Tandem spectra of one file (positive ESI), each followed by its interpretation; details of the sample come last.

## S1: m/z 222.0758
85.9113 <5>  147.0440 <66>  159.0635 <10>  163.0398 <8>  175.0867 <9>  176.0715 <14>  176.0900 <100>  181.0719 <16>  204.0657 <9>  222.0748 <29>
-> Composition C11H12NO4+; not identified further. This scan alone may not settle the call. Retention time: 9.1 min.

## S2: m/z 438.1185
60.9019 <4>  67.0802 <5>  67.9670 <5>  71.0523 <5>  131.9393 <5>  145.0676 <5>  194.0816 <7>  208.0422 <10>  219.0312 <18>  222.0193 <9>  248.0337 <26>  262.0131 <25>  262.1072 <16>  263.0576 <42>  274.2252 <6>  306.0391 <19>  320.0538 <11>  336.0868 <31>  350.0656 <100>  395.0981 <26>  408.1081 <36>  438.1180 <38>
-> Precursor loses CH2O to 408.1081. Tentative formulas, best first: C23H20NO8+ 0.73. Assuming C23H20NO8+: assigned ions: 408.1081 C22H18NO7+, 350.0656 C19H12NO6+, 336.0868 C19H14NO5+, 194.0816 C10H12NO3+. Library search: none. Retention time: 9.1 min.

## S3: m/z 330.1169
60.0811 <5>(C3H10N+)  85.0283 <15>(C4H5O2+)  123.0803 <17>(C8H11O+)  151.0755 <15>(C9H11O2+)  154.0862 <100>(C8H12NO2+)  169.0857 <8>(C9H13O3+)  187.0959 <5>(C9H15O4+)  253.1070 <4>(C13H17O5+ (CH3NO3 lost))  271.1174 <9>(C13H19O6+ (CHNO2 lost))  289.1062 <8>
-> C14H20NO8+; most likely C14H19NO8 as [M+H]+. No structure assigned. Retention time: 9.2 min.

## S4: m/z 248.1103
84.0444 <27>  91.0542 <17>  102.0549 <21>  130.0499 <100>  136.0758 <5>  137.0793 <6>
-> By mass alone: 91.0542 C7H7+, 84.0444 C4H6NO+. Tentative formulas, best first: C8H19NNaO6+ 0.37. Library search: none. Retention time: 9.2 min.

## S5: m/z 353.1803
59.0494 <28>(C3H7O+)  87.0441 <21>(C4H7O2+)  89.0597 <13>(C4H9O2+)  99.0440 <5>(C5H7O2+)  103.0390 <100>(C4H7O3+)  103.0753 <36>(C5H11O2+)  131.0703 <6>(C6H11O3+)  133.0858 <9>(C6H13O3+)  147.0652 <10>(C6H11O4+)  147.1014 <6>(C7H15O3+)  163.0965 <5>(C7H15O4+)
-> C15H29O9+; most likely C15H28O9 as [M+H]+. No structure assigned. Retention time: 9.2 min.
Structure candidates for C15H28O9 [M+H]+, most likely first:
  15% O=C1COCCOCCOCCOCCOCCOCCOCO1 (in silico)
  85% other

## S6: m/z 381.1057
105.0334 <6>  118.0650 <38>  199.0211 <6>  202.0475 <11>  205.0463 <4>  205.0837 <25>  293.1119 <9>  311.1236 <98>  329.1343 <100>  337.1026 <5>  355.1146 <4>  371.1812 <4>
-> Ion formula probably C18H18N2NaO6+. This ion alone may not settle the call. Much of the strong signal is not assigned to this ion. Retention time: 9.3 min.

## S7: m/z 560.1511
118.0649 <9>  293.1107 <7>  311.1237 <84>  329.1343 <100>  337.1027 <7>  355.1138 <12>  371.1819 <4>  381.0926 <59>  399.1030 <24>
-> By mass alone: 118.0649 C8H8N+. Tentative formulas, best first: C26H30N3O7S2+ 0.14. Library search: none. Retention time: 9.3 min.

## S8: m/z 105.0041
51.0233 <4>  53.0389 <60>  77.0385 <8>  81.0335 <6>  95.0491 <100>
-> No confident formula. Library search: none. Retention time: 9.3 min.

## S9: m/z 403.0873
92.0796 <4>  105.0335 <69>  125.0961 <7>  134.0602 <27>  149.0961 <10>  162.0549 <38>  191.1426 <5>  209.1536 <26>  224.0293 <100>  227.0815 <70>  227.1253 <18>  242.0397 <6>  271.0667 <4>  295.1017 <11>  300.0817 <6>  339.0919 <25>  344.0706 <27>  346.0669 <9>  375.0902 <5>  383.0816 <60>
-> Precursor loses HF to 383.0816. By mass alone: 149.0961 C10H13O+, 125.0961 C8H13O+. No confident formula. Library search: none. Retention time: 9.3 min.

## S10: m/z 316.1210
60.0809 <7>(C3H10N+)  85.0284 <44>(C4H5O2+)  109.1011 <6>(C8H13+)  125.0233 <19>(C6H5O3+)  144.1015 <5>(C7H14NO2+)  152.0794 <6>  173.0262 <6>(C7H9O3S+)  209.0443 <85>(C10H9O5+)  227.0556 <11>  257.0474 <33>(C11H13O5S+ (C3H9N lost))  299.1001 <11>  316.1213 <100>(C14H22NO5S+ (precursor))
-> C14H22NO5S+; most likely C14H22NO5S as [M]+. No structure assigned. Retention time: 9.4 min.
Structure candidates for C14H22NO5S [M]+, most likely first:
  18% CSCc1ccc(C(=O)OC(CC(=O)O)C[N+](C)(C)C)o1 (in silico)
  82% other

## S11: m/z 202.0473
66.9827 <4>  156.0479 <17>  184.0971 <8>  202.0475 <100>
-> Composition C9H9NNaO3+; not identified further. This ion alone may not settle the call. Retention time: 9.4 min.

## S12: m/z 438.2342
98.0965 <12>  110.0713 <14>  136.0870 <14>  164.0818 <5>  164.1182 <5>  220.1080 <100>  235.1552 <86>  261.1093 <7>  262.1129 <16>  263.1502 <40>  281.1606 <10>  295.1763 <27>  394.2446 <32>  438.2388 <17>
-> Precursor loses CO2 to 394.2446, C8H13NO5 to 235.1552. By mass alone: 136.0870 C7H10N3+, 110.0713 C5H8N3+, 98.0965 C6H12N+. Tentative formulas, best first: C20H32N5O6+ 0.30. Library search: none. Retention time: 9.4 min.

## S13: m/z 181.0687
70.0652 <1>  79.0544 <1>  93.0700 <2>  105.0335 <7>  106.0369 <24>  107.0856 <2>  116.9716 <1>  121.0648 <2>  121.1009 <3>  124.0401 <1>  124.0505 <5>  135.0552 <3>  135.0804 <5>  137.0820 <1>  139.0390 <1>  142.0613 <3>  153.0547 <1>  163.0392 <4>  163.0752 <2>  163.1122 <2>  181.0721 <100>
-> Composition C9H10NO3+; not identified further. What was isolated is the M+1 isotope of that ion. Retention time: 9.4 min.

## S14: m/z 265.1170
84.0444 <9>(C4H6NO+)  91.0542 <11>(C7H7+)  98.0600 <14>(C5H8NO+)  101.0707 <4>(C4H9N2O+)  129.0657 <16>(C5H9N2O2+)  130.0499 <100>(C5H8NO3+)  135.0801 <4>(C9H11O+)  136.0757 <16>(C8H10NO+)  147.0763 <15>(C5H11N2O3+)  152.0320 <6>(C5H7NNaO3+)  169.0582 <7>(C5H10N2NaO3+ (C6H8O lost))  180.1383 <16>  198.0509 <5>  248.0895 <17>(C11H15NNaO4+ (NH3 lost))  265.1162 <98>(C11H18N2NaO4+ (precursor))
-> C11H18N2NaO4+; most likely C11H18N2O4 as [M+Na]+. No structure assigned. Retention time: 9.4 min.

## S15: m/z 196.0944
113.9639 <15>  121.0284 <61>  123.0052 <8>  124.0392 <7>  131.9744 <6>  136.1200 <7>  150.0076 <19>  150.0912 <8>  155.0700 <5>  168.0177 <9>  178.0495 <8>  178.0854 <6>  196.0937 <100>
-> Composition C8H15NNaO3+; not identified further. This ion alone may not settle the call. Retention time: 9.4 min.

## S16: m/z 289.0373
117.0700 <8>(C9H9+)  131.0492 <100>(C9H7O+)  149.0598 <30>(C9H9O2+)  163.0753 <7>(C10H11O2+)  169.1250 <5>  203.0005 <6>(C7H7O5S+ (C4H6O2 lost))  214.1259 <10>  229.0161 <38>(C9H9O5S+ (C2H4O2 lost))  243.0324 <5>(C10H11O5S+ (CH2O2 lost))  289.0380 <4>(C11H13O7S+ (precursor))
-> C11H13O7S+; most likely C11H12O7S as [M+H]+. No structure assigned. Retention time: 9.4 min.
Structure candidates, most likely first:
  5% O=C1CCC(Cc2ccc(O)c(OS(=O)(=O)O)c2)O1 as [M+H]+
  3% O=C1CCC(Cc2ccc(OS(=O)(=O)O)c(O)c2)O1 as [M+H]+
  3% 4-hydroxy-5-(4-hydroxy-3-sulfooxyphenyl)pentanoic acid, O=C(O)CCC(O)Cc1ccc(O)c(OS(=O)(=O)O)c1 as [M+H-H2O]+
  89% other

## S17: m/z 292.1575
60.0810 <11>(C3H10N+)  75.0263 <26>(C3H7S+)  85.0284 <21>(C4H5O2+)  103.0576 <31>(C5H11S+)  130.0863 <3>(C6H12NO2+)  131.0526 <21>(C6H11OS+)  133.0316 <3>(C5H9O2S+)  144.1017 <3>(C7H14NO2+)  149.0635 <3>(C6H13O2S+)  159.0649 <2>(C7H11O4+)  163.0784 <2>(C7H15O2S+)  230.1384 <1>(C11H20NO4+ (C2H6S lost))  233.0839 <23>(C10H17O4S+ (C3H9N lost))  292.1574 <100>(C13H26NO4S+ (precursor))
-> Ion formula probably C13H26NO4S+. Retention time: 9.5 min.

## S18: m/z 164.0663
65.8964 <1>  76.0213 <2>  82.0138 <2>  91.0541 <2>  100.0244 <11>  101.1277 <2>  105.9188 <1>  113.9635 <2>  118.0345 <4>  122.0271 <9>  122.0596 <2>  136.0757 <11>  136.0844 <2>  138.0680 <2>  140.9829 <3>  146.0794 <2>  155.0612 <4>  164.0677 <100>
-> By mass alone: 91.0541 C7H7+. No confident formula. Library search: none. Retention time: 9.5 min.

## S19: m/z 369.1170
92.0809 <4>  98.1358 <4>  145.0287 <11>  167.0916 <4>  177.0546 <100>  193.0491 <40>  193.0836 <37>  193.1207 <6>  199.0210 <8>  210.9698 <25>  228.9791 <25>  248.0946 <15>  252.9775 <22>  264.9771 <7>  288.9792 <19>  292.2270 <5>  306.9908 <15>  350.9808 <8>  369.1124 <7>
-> [M+H]+ of C17H20O9; a weak lead is 3-O-Feruloylquinic acid, COc1cc(C=CC(=O)OC2CC(O)(C(=O)O)CC(O)C2O)ccc1O or something close to it. Retention time: 9.5 min.

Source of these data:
Sample origin: Homo sapiens
Preparation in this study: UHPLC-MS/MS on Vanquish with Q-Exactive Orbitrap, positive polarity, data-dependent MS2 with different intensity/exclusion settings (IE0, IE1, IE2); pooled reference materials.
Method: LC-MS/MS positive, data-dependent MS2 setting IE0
Material: urine
Treatment: nonsmokers
Project: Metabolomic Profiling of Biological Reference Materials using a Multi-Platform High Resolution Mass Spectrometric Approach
